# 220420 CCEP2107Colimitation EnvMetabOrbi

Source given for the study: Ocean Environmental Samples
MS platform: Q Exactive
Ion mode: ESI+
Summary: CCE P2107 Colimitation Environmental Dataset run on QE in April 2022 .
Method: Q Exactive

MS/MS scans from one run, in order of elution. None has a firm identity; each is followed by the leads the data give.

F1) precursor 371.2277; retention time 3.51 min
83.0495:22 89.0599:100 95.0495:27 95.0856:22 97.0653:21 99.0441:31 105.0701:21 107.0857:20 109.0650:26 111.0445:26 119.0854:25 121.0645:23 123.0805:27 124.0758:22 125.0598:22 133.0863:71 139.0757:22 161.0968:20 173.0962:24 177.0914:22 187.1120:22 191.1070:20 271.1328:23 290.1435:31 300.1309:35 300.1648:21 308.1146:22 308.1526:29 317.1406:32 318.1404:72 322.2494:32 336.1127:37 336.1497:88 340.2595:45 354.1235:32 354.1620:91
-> [M+H]+ of C16H34O9; best candidate, uncertain: Octaethylene glycol, OCCOCCOCCOCCOCCOCCOCCOCCO. A better scan would help confirm this. Confidence 0.60.
Peak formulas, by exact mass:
m/z 191.1070 C12H15O2+
m/z 187.1120 C13H15O+
m/z 177.0914 C11H13O2+
m/z 173.0962 C12H13O+
m/z 161.0968 C11H13O+
m/z 139.0757 C8H11O2+
m/z 133.0863 C6H13O3+
m/z 125.0598 C7H9O2+
m/z 123.0805 C8H11O+
m/z 121.0645 C8H9O+
m/z 119.0854 C9H11+
m/z 111.0445 C6H7O2+
m/z 109.0650 C7H9O+
m/z 107.0857 C8H11+
m/z 105.0701 C8H9+
m/z 99.0441 C5H7O2+
m/z 97.0653 C6H9O+
m/z 95.0856 C7H11+
m/z 95.0495 C6H7O+
m/z 89.0599 C4H9O2+
m/z 83.0495 C5H7O+
Candidates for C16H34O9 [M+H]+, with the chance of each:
Octaethylene glycol, OCCOCCOCCOCCOCCOCCOCCOCCO (60%)
none of these (40%)

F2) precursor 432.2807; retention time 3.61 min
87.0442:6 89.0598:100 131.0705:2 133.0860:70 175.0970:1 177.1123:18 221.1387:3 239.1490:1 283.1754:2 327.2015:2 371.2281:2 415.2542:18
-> Likely Nonaethylene glycol, OCCOCCOCCOCCOCCOCCOCCOCCOCCO (C18H38O10, [M+NH4]+). Class: Organooxygen compounds. Confidence 0.88.
Peak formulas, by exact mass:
m/z 415.2542 C18H39O10+ (NH3 lost)
m/z 177.1123 C8H17O4+ (*CCOCCOCCOCCO)
m/z 133.0860 C6H13O3+ (*CCOCCOCCO)
m/z 89.0598 C4H9O2+ (*CCOCCO)
m/z 87.0442 C4H7O2+
Candidates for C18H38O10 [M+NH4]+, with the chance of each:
Nonaethylene glycol, OCCOCCOCCOCCOCCOCCOCCOCCOCCO (88%)
none of these (12%)

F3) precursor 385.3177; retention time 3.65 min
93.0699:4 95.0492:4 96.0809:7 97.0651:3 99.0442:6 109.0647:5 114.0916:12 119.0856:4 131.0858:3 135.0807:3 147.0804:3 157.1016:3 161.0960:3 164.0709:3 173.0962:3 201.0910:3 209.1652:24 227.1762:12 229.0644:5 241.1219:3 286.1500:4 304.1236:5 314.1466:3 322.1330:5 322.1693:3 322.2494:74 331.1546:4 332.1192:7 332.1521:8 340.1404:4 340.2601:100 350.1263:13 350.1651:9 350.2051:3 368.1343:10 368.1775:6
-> Losses from the precursor: C2H7N to 340.2601. By mass alone: 114.0916 C6H12NO+, 109.0647 C7H9O+, 99.0442 C5H7O2+, 96.0809 C6H10N+. Candidate ion formulas, none certain: C20H41N4O3+ 0.34. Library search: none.

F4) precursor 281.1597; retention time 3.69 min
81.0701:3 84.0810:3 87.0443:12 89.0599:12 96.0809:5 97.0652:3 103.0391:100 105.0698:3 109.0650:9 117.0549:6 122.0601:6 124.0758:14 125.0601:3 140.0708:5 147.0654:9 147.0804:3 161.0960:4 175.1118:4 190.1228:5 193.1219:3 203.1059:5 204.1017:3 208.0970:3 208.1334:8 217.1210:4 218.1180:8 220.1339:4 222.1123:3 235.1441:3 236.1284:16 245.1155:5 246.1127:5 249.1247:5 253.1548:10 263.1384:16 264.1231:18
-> By mass alone: 147.0654 C6H11O4+, 140.0708 C7H10NO2+, 124.0758 C7H10NO+, 122.0601 C7H8NO+, 117.0549 C5H9O3+, 103.0391 C4H7O3+, 89.0599 C4H9O2+, 87.0443 C4H7O2+. Candidate ion formulas, none certain: C12H25O7+ 0.18. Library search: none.

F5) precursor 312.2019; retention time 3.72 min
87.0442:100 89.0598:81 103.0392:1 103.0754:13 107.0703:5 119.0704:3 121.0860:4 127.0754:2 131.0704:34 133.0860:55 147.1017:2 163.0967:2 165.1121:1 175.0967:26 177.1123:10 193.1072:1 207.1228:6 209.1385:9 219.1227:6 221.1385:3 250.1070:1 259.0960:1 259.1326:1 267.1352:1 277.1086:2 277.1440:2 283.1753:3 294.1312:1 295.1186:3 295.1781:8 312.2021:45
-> Likely formula C13H26O7 ([M+NH4]+, ion C13H30NO7+). Confidence 0.80.
Peak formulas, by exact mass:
m/z 312.2021 precursor
m/z 219.1227 C10H19O5+ (C3H11NO2 lost)
m/z 209.1385 C9H21O5+
m/z 207.1228 C9H19O5+
m/z 177.1123 C8H17O4+
m/z 133.0860 C6H13O3+
m/z 131.0704 C6H11O3+
m/z 107.0703 C4H11O3+
m/z 103.0754 C5H11O2+
m/z 89.0598 C4H9O2+
m/z 87.0442 C4H7O2+
Candidates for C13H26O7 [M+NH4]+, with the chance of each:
COCCOCCOCCOCCOCCC(=O)OC (29%)
OCCOCCOCCOCCOCCOCC1CO1 (4%)
COCCOCCOCCOCCOCCOCC=O (4%)
none of these (63%)

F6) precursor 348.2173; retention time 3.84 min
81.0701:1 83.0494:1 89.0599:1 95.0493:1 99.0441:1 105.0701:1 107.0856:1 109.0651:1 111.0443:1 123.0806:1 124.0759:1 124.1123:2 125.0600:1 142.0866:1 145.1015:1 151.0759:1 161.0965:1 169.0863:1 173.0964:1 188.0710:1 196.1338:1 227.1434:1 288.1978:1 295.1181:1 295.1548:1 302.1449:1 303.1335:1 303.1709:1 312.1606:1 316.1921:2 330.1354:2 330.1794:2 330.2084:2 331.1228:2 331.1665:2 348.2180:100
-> Tentative composition C20H30NO4+. Confidence 0.79.
Peak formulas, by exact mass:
m/z 348.2180 precursor
m/z 227.1434 C16H19O+
m/z 196.1338 C11H18NO2+
m/z 188.0710 C11H10NO2+
m/z 173.0964 C12H13O+
m/z 169.0863 C9H13O3+
m/z 161.0965 C11H13O+
m/z 151.0759 C9H11O2+
m/z 145.1015 C11H13+
m/z 142.0866 C7H12NO2+
m/z 125.0600 C7H9O2+
m/z 124.1123 C8H14N+
m/z 124.0759 C7H10NO+
m/z 123.0806 C8H11O+
m/z 111.0443 C6H7O2+
m/z 109.0651 C7H9O+
m/z 107.0856 C8H11+
m/z 105.0701 C8H9+
m/z 99.0441 C5H7O2+
m/z 95.0493 C6H7O+
m/z 83.0494 C5H7O+
m/z 81.0701 C6H9+

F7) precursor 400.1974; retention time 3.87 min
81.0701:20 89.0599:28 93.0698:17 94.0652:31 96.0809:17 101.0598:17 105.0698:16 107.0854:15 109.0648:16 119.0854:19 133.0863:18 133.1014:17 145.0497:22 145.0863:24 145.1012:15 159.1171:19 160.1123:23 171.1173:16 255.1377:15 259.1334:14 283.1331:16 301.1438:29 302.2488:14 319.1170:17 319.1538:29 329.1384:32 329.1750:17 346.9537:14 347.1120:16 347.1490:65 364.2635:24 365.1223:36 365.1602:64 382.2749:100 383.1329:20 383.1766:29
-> Tentative composition C19H30NO8+. A better scan would help confirm this. Confidence 0.79.
Peak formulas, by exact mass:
m/z 365.1602 C19H25O7+ (H2O + NH3 lost)
m/z 347.1490 C19H23O6+ (2 H2O + NH3 lost)
m/z 329.1384 C19H21O5+ (H9NO3 lost)
m/z 319.1538 C18H23O5+ (CH7NO3 lost)
m/z 301.1438 C18H21O4+ (CH9NO4 lost)
m/z 283.1331 C18H19O3+
m/z 259.1334 C16H19O3+
m/z 255.1377 C17H19O2+
m/z 171.1173 C13H15+
m/z 160.1123 C11H14N+
m/z 159.1171 C12H15+
m/z 145.1012 C11H13+
m/z 145.0863 C7H13O3+
m/z 145.0497 C6H9O4+
m/z 133.1014 C10H13+
m/z 133.0863 C6H13O3+
m/z 119.0854 C9H11+
m/z 109.0648 C7H9O+
m/z 107.0854 C8H11+
m/z 105.0698 C8H9+
m/z 101.0598 C5H9O2+
m/z 93.0698 C7H9+
m/z 89.0599 C4H9O2+
m/z 81.0701 C6H9+

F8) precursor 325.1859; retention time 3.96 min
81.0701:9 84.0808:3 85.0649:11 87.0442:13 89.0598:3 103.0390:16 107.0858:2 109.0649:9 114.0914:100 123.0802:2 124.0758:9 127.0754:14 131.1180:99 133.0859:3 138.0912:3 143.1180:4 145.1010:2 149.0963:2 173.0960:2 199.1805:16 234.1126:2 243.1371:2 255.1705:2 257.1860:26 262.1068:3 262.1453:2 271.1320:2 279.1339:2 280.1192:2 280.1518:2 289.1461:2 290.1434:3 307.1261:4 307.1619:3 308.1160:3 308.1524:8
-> Tentative composition C14H29O8+. A better scan would help confirm this. Some main peaks are unassigned, so the spectrum may be mixed.

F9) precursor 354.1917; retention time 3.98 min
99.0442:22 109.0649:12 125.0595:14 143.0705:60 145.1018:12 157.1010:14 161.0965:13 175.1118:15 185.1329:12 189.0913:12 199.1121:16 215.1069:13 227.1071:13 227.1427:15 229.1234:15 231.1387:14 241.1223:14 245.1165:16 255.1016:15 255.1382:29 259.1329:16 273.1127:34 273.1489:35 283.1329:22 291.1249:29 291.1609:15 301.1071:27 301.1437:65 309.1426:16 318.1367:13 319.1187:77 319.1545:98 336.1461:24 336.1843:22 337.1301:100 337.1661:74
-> Losses from the precursor: NH3 to 337.1661, H2O + NH3 to 319.1545. By mass alone: 157.1010 C12H13+, 145.1018 C11H13+, 143.0705 C7H11O3+, 125.0595 C7H9O2+, 109.0649 C7H9O+, 99.0442 C5H7O2+. Formula: undetermined. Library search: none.

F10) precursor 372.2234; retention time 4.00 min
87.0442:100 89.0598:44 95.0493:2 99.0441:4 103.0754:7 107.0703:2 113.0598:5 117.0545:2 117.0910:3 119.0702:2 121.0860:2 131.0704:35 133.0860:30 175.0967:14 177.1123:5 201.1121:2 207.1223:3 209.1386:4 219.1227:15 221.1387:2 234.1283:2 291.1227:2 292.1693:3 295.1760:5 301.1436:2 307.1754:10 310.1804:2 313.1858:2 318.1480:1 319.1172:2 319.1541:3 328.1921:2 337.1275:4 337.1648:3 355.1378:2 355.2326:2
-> Likely formula C15H30O9 ([M+NH4]+, ion C15H34NO9+). Confidence 0.85.
Peak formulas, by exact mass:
m/z 307.1754 C14H27O7+ (CH7NO2 lost)
m/z 295.1760 C13H27O7+ (C2H7NO2 lost)
m/z 177.1123 C8H17O4+
m/z 175.0967 C8H15O4+
m/z 133.0860 C6H13O3+
m/z 131.0704 C6H11O3+
m/z 113.0598 C6H9O2+
m/z 103.0754 C5H11O2+
m/z 89.0598 C4H9O2+
m/z 87.0442 C4H7O2+
Candidates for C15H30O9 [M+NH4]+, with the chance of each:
O=C(O)CCOCCOCCOCCOCCOCCOCCO (12%)
CC(=O)OCCOCCOCCOCCOCCOCCOCO (in silico) (5%)
CC(=O)OCOCCOCCOCCOCCOCCOCCO (in silico) (4%)
none of these (79%)

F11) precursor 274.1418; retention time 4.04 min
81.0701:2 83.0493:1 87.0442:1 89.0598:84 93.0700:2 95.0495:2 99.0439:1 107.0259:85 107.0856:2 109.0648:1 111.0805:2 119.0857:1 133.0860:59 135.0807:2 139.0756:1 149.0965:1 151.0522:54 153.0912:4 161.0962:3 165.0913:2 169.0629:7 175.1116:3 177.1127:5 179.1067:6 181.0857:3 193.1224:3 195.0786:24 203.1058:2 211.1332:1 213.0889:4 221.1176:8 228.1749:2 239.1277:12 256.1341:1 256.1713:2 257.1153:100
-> Likely 2-[2-[2-[2-(2-chloroethoxy)ethoxy]ethoxy]ethoxy]ethanol, OCCOCCOCCOCCOCCCl (C10H21ClO5, [M+NH4]+). Class: Organooxygen compounds. Confidence 0.72.
Peak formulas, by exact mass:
m/z 257.1153 C10H22ClO5+ (NH3 lost)
m/z 195.0786 C8H16ClO3+ (*CCOCCOCCOCCCl)
m/z 177.1127 C8H17O4+ (*CCOCCOCCOCCO)
m/z 169.0629 C6H14ClO3+ (*OCCOCCOCCCl)
m/z 133.0860 C6H13O3+ (*CCOCCOCCO)
m/z 107.0259 C4H8ClO+ (*CCOCCCl)
m/z 89.0598 C4H9O2+ (*CCOCCO)
Candidates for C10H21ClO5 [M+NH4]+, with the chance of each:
2-[2-[2-[2-(2-chloroethoxy)ethoxy]ethoxy]ethoxy]ethanol, OCCOCCOCCOCCOCCCl (72%)
none of these (28%)

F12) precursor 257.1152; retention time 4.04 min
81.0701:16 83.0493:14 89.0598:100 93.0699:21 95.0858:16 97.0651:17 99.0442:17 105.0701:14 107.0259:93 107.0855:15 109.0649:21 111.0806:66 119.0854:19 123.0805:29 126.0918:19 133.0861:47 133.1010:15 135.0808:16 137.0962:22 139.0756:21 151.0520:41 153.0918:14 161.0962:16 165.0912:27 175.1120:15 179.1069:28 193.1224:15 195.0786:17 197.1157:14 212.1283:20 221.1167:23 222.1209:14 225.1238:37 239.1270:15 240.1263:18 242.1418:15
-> [M+H]+ of C10H21ClO5; best candidate, uncertain: 2-[2-[2-[2-(2-chloroethoxy)ethoxy]ethoxy]ethoxy]ethanol, OCCOCCOCCOCCOCCCl. Class: Organooxygen compounds. Confidence 0.50.
Peak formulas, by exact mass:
m/z 195.0786 C8H16ClO3+ (C2H6O2 lost)
m/z 153.0918 C9H13O2+
m/z 151.0520 C6H12ClO2+
m/z 139.0756 C8H11O2+
m/z 137.0962 C9H13O+
m/z 135.0808 C9H11O+
m/z 133.1010 C10H13+
m/z 133.0861 C6H13O3+
m/z 123.0805 C8H11O+
m/z 119.0854 C9H11+
m/z 111.0806 C7H11O+
m/z 109.0649 C7H9O+
m/z 107.0855 C8H11+
m/z 107.0259 C4H8ClO+
m/z 105.0701 C8H9+
m/z 99.0442 C5H7O2+
m/z 97.0651 C6H9O+
m/z 95.0858 C7H11+
m/z 93.0699 C7H9+
m/z 89.0598 C4H9O2+
m/z 83.0493 C5H7O+
m/z 81.0701 C6H9+
Candidates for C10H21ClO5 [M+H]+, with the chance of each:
2-[2-[2-[2-(2-chloroethoxy)ethoxy]ethoxy]ethoxy]ethanol, OCCOCCOCCOCCOCCCl (50%)
none of these (50%)

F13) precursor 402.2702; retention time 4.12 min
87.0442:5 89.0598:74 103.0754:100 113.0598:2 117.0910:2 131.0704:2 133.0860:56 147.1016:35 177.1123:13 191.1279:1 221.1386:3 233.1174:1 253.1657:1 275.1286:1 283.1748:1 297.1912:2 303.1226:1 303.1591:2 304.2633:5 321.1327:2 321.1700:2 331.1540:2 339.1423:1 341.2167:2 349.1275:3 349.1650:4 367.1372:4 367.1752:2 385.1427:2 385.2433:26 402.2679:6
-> Likely COCCOCCOCCOCCOCCOCCOCCOCCO (C17H36O9, [M+NH4]+). Class: Organooxygen compounds. Confidence 0.76.
Peak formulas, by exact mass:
m/z 402.2679 precursor
m/z 385.2433 C17H37O9+ (NH3 lost)
m/z 177.1123 C8H17O4+
m/z 147.1016 C7H15O3+ (*CCOCCOCCOC)
m/z 133.0860 C6H13O3+
m/z 103.0754 C5H11O2+ (*CCOCCOC)
m/z 89.0598 C4H9O2+
m/z 87.0442 C4H7O2+
Candidates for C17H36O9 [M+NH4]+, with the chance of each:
COCCOCCOCCOCCOCCOCCOCCOCCO (76%)
none of these (24%)

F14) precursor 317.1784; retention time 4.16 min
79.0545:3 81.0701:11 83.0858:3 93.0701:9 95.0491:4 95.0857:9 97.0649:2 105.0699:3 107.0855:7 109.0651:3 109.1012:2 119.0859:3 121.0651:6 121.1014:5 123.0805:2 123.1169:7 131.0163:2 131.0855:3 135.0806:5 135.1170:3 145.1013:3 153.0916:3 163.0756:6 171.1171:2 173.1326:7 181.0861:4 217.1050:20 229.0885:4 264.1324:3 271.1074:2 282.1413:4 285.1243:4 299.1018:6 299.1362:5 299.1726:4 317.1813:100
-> Losses from the precursor: H2O + NH3 to 282.1413. By mass alone: 173.1326 C13H17+, 171.1171 C13H15+, 153.0916 C9H13O2+, 145.1013 C11H13+, 135.1170 C10H15+, 131.0855 C10H11+, 123.1169 C9H15+, 123.0805 C8H11O+, 121.1014 C9H13+, 119.0859 C9H11+, 109.1012 C8H13+, 109.0651 C7H9O+, 107.0855 C8H11+, 105.0699 C8H9+, 97.0649 C6H9O+, 95.0857 C7H11+, 95.0491 C6H7O+, 93.0701 C7H9+, 83.0858 C6H11+, 81.0701 C6H9+, 79.0545 C6H7+. Candidate ion formulas, none certain: C16H29O4S+ 0.17. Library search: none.

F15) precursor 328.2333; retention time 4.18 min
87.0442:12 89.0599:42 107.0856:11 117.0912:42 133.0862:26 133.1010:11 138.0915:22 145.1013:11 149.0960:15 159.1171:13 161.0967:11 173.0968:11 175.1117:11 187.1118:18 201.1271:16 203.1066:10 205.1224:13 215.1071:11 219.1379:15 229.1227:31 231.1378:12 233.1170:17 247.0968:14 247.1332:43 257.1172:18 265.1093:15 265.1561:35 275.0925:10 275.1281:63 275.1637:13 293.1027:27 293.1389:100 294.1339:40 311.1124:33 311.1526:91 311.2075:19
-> Ion formula C14H34NO7+; adduct and structure open. A better scan would help confirm this. Some main peaks are unassigned, so the spectrum may be mixed.

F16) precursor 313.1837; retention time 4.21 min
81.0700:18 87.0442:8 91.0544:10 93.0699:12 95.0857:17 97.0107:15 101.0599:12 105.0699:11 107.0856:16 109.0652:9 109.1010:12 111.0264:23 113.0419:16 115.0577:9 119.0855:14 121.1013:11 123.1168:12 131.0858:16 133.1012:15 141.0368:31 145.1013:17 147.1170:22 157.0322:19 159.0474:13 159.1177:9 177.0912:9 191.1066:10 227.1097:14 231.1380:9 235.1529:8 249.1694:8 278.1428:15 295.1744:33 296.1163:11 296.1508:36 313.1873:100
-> Losses from the precursor: H2O to 295.1744. By mass alone: 147.1170 C11H15+, 133.1012 C10H13+, 123.1168 C9H15+, 121.1013 C9H13+, 119.0855 C9H11+, 109.1010 C8H13+, 109.0652 C7H9O+, 107.0856 C8H11+, 105.0699 C8H9+, 101.0599 C5H9O2+, 95.0857 C7H11+, 93.0699 C7H9+, 91.0544 C7H7+, 87.0442 C4H7O2+, 81.0700 C6H9+. Commonly read as 91.0544 (benzyl or tropylium), though other structures fit. Formula: undetermined. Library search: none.
